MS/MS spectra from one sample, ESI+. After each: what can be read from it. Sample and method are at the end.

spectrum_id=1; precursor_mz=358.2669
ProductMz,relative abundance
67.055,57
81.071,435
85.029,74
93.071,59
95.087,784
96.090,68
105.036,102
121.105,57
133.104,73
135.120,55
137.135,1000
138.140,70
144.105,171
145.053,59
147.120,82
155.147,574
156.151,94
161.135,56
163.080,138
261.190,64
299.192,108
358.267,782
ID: Neutral losses: C3H9N to 299.192. By mass alone: 95.087 C7H11+, 93.071 C7H9+, 85.029 C4H5O2+, 81.071 C6H9+, 67.055 C5H7+. Formula: undetermined. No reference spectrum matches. RT 282 s.

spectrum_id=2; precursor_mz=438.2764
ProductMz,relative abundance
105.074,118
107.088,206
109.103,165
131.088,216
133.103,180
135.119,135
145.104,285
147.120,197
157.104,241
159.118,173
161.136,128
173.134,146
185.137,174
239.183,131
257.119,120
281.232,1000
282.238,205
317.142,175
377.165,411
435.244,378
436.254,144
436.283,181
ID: By mass alone: 109.103 C8H13+. Formula: undetermined. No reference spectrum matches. RT 283 s.

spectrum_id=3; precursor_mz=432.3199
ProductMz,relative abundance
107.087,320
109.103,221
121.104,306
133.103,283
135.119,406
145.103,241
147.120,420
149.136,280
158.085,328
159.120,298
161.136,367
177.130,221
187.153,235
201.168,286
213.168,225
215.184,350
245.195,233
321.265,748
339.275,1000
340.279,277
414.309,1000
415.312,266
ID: Neutral losses: H2O to 414.309. By mass alone: 107.087 C8H11+. Formula: undetermined. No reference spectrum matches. RT 283 s.

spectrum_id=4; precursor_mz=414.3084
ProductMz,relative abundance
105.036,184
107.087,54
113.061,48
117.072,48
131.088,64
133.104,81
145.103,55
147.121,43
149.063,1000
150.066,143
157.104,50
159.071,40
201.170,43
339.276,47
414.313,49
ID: By mass alone: 107.087 C8H11+. Ranked ion formulas (unconfirmed): C23H44NO3S+, score 0.09. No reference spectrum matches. RT 285 s.

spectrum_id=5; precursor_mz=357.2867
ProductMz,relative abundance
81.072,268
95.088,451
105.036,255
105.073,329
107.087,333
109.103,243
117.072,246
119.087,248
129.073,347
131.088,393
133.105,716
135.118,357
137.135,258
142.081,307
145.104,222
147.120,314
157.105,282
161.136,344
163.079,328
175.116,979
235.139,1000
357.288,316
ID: By mass alone: 135.118 C10H15+, 109.103 C8H13+, 107.087 C8H11+, 81.072 C6H9+. Formula: undetermined. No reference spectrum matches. RT 286 s.

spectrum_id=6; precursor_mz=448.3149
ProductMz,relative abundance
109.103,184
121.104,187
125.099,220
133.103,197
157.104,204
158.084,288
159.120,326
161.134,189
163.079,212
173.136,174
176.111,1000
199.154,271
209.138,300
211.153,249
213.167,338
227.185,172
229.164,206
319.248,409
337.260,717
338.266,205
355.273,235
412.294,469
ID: Neutral losses: 2 H2O to 412.294. By mass alone: 109.103 C8H13+. Formula: undetermined. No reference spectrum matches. RT 287 s.

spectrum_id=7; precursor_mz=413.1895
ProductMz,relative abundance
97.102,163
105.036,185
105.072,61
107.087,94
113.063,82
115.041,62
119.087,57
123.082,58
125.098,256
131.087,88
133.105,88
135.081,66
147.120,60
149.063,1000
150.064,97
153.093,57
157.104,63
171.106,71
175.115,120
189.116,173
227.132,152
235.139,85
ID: By mass alone: 153.093 C9H13O2+, 119.087 C9H11+, 97.102 C7H13+. Formula: undetermined. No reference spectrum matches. RT 287 s.

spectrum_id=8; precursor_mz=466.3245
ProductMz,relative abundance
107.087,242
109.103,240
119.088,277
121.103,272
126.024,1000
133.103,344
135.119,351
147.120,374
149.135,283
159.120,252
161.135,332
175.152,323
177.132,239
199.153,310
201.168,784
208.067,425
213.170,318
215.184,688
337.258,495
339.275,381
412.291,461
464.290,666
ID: Neutral losses: 3 H2O to 412.291. By mass alone: 107.087 C8H11+. Formula: undetermined. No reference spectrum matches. RT 289 s.

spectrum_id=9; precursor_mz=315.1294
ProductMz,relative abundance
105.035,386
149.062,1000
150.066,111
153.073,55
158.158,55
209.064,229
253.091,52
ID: Ranked ion formulas (unconfirmed): C16H19N4OS+, score 0.13. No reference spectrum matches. RT 293 s.

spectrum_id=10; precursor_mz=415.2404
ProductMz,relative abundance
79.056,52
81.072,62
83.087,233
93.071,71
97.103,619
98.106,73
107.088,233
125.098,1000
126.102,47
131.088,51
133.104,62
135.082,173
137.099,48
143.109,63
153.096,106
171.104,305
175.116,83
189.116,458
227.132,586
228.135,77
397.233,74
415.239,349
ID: By mass alone: 97.103 C7H13+, 93.071 C7H9+, 83.087 C6H11+, 81.072 C6H9+, 79.056 C6H7+. Formula: undetermined. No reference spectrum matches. RT 293 s.

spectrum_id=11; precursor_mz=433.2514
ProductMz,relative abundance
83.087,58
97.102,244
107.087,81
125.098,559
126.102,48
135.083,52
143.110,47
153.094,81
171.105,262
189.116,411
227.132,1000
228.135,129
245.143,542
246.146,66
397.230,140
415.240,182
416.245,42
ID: Neutral losses: H2O to 415.240, 2 H2O to 397.230. By mass alone: 107.087 C8H11+, 97.102 C7H13+, 83.087 C6H11+. Formula: undetermined. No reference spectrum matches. RT 293 s.

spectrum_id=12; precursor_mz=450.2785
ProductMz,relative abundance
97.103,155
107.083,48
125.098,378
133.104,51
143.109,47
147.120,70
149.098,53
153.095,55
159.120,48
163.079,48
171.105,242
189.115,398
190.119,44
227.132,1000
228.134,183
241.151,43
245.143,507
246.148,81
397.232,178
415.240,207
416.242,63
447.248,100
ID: Neutral losses: H2O + NH3 to 415.240. By mass alone: 125.098 C8H13O+, 97.103 C7H13+. Formula: undetermined. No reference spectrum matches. RT 294 s.

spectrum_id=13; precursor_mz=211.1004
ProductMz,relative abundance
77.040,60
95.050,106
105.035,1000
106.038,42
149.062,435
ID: Ranked ion formulas (unconfirmed): C8H19O4S+, score 0.34. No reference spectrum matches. RT 295 s.

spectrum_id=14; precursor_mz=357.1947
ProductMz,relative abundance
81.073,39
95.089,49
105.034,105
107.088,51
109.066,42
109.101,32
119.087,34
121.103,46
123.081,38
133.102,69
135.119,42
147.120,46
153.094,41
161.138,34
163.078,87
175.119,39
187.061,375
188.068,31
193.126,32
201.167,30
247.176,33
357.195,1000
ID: By mass alone: 133.102 C10H13+, 121.103 C9H13+, 109.066 C7H9O+. Formula: undetermined. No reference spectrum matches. RT 296 s.

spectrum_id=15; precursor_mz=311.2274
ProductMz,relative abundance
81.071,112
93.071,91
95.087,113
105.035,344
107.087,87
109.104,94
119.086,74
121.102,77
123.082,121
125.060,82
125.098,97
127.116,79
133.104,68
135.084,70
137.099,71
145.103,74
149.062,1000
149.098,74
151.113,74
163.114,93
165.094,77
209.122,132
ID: By mass alone: 121.102 C9H13+, 107.087 C8H11+, 95.087 C7H11+, 93.071 C7H9+, 81.071 C6H9+. Formula: undetermined. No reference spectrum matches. RT 297 s.

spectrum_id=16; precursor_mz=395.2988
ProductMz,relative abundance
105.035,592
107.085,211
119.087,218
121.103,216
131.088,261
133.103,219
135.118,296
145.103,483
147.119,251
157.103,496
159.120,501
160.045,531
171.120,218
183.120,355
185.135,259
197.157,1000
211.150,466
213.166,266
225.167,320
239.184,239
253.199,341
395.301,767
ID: By mass alone: 135.118 C10H15+, 121.103 C9H13+, 119.087 C9H11+. Formula: undetermined. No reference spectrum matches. RT 300 s.

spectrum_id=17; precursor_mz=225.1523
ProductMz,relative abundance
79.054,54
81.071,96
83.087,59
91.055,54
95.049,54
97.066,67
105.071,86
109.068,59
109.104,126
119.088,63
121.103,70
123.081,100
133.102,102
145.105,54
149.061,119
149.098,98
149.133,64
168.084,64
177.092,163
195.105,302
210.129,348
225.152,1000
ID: By mass alone: 97.066 C6H9O+, 81.071 C6H9+. Formula: undetermined. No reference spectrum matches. RT 302 s.

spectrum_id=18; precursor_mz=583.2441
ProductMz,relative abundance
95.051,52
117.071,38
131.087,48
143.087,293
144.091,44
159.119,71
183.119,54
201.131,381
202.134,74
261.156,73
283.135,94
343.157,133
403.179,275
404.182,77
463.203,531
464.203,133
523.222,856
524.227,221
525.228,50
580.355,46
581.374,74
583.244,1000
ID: Neutral losses: C2H4O2 to 523.222, C6H12O6 to 403.179. By mass alone: 95.051 C6H7O+. Formula: undetermined. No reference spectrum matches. RT 304 s.

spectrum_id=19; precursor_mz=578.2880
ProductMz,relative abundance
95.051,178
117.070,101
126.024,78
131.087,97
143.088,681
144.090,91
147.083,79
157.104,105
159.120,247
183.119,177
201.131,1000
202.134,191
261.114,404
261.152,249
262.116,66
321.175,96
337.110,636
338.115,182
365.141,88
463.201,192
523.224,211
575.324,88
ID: Best ion formula, uncertain: C26H44NO13+. This scan alone may not settle the call. RT 304 s.

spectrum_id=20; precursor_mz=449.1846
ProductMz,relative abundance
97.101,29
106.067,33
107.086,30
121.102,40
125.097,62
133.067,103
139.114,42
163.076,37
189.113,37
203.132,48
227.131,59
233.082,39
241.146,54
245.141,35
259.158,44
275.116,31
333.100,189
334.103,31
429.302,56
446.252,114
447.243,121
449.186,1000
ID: By mass alone: 121.102 C9H13+, 107.086 C8H11+, 97.101 C7H13+. Formula: undetermined. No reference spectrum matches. RT 305 s.

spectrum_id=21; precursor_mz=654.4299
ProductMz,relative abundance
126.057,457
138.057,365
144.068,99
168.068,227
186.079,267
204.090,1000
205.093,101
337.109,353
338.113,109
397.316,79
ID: Best ion formula, uncertain: C35H60NO10+. This scan alone may not settle the call. Much of the strong signal is not assigned to this ion. RT 305 s.

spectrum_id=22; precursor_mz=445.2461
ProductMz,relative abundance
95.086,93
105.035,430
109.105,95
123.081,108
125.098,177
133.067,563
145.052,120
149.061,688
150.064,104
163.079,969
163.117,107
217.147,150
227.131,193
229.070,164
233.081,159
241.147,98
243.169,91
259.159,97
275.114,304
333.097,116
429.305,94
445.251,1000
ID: By mass alone: 95.086 C7H11+. Formula: undetermined. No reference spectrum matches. RT 306 s.

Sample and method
Source: Homo sapiens
MS platform: maXis
Preparation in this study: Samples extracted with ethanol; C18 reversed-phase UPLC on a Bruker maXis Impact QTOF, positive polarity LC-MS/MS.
Clinical group: healthy late preterm infant
Method: C18 RP-UPLC maXis Impact positive mode
Material: feces
